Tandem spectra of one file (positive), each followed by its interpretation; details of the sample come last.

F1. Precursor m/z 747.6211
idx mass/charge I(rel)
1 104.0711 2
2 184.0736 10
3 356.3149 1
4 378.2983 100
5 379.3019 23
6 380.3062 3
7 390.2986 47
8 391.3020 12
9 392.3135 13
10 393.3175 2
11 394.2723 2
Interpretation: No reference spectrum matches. Formula candidates: C45H83N2O6+ 0.10. It comes off at 949 s.

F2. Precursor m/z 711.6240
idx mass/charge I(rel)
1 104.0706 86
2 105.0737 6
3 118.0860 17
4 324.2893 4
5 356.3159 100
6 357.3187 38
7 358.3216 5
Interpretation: Ion formula probably C42H83N2O6+. It comes off at 950 s.
Peak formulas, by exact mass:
  356.3159 = C21H42NO3+
  118.0860 = C5H12NO2+
  104.0706 = C4H10NO2+

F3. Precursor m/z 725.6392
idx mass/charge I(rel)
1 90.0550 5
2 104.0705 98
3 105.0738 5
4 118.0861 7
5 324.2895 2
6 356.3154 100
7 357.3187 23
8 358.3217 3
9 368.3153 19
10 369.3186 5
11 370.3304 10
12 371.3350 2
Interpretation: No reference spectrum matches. No formula scored well. Low-mass fragments fit 118.0861 C5H12NO2+, 104.0705 C4H10NO2+, 90.0550 C3H8NO2+. It comes off at 950 s.

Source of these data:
Organism: Melophlus (sponge)
Method: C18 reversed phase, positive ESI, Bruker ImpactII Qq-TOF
Extract: dichloromethane-methanol (1:1)
Material: frozen sponge tissue
Setting: Guam
Data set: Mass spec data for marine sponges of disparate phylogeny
Keywords: Marine sponge, Natural products
